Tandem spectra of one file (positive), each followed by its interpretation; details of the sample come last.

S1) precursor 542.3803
154.1226 999 C9H16NO+
168.1383 350 C10H18NO+
171.1493 765 C9H19N2O+
182.1541 280 C11H20NO+
185.1650 210 C10H21N2O+
199.1806 114 C11H23N2O+
319.2375 137
337.2486 223
341.2434 213
355.2591 362
Annotation: Ion C28H52N3O7+, likely [M+H]+ of C28H51N3O7; structure open. Observed at 7.0 min.

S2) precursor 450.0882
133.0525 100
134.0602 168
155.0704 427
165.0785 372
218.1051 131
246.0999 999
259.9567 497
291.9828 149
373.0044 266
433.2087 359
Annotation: Low-mass fragments fit 155.0704 C8H11O3+, 134.0602 C8H8NO+. Observed at 7.6 min.

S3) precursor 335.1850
93.0703 524 C7H9+
95.0860 599 C7H11+
105.0702 519 C8H9+
107.0859 512 C8H11+
119.0857 550 C9H11+
121.1014 591 C9H13+
271.1695 606 C18H23O2+
317.1746 825
317.2116 601
335.1852 999 precursor
Annotation: The ion is C19H27O5+. Observed at 7.6 min.

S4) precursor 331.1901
107.0859 344 C8H11+
148.0759 335
180.1022 548
208.0971 407
267.1384 342 C18H19O2+
285.1512 379
285.1819 374
313.1440 399
313.1801 786 C20H25O3+
331.1903 999 precursor
Annotation: Ion C20H27O4+, likely [M+H]+ of C20H26O4; structure open. Observed at 7.0 min.

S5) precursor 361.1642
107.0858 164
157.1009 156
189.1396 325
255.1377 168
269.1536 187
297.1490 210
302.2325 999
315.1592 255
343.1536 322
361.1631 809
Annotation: Mass differences fit CH2O2 to 315.1592, CH2O2 + H2O to 297.1490. Low-mass fragments fit 107.0858 C8H11+. Observed at 7.0 min.

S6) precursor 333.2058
107.0860 753 C8H11+
164.1070 873
165.1106 808
269.1538 773 C18H21O2+
287.1645 971 C18H23O3+
301.1437 656
305.1553 666
315.1590 883
315.1959 775 C20H27O3+
333.2068 999 precursor
Annotation: Ion C20H29O4+, likely [M+H]+ of C20H28O4; structure open. Observed at 7.1 min.

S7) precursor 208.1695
79.0549 197 C6H7+
81.0705 199 C6H9+
93.0704 178 C7H9+
95.0860 157 C7H11+
96.0813 148 C6H10N+
107.0859 161 C8H11+
110.0968 144 C7H12N+
124.1123 179 C8H14N+
135.0441 999
180.1747 419 C12H22N+
Annotation: The ion is C13H22NO+. Observed at 7.3 min.
Structure candidates for C13H23NO2 [M+H-H2O]+, most likely first: 0.22 12-cyanododecanoic acid, N#CCCCCCCCCCCCC(=O)O; 0.78 other

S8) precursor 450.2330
83.0498 73 C5H7O+
111.0444 118 C6H7O2+
127.0754 41 C7H11O2+
155.0703 999 C8H11O3+
173.0811 189 C8H13O4+
217.1068 145 C10H17O5+
389.1805 108
433.2072 788 C20H33O10+
Annotation: [M+NH4]+ of C20H32O10; a weak lead is 1,4,7,14,17,20-hexaoxacyclohexacosane-8,13,21,26-tetrone, O=C1CCCCC(=O)OCCOCCOC(=O)CCCCC(=O)OCCOCCO1 or something close to it. Class: Carboxylic acids and derivatives. Observed at 7.4 min.
Structure candidates for C20H32O10 [M+NH4]+, most likely first: 0.33 1,4,7,14,17,20-hexaoxacyclohexacosane-8,13,21,26-tetrone, O=C1CCCCC(=O)OCCOCCOC(=O)CCCCC(=O)OCCOCCO1; 0.67 other

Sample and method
Source given for the study: environmental samples
Mass spectrometer: Q Exactive
Study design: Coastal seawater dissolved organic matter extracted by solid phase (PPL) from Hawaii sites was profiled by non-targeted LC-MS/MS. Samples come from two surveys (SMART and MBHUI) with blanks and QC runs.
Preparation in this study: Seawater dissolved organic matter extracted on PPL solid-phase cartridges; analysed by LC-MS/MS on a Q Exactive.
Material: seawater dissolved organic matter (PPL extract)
Setting: coastal survey (MBHUI)
Extract: PPL solid phase extraction
Title: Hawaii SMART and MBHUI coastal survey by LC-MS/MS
Keywords: DOM, Hawaii, Non-targeted LC-MS/MS
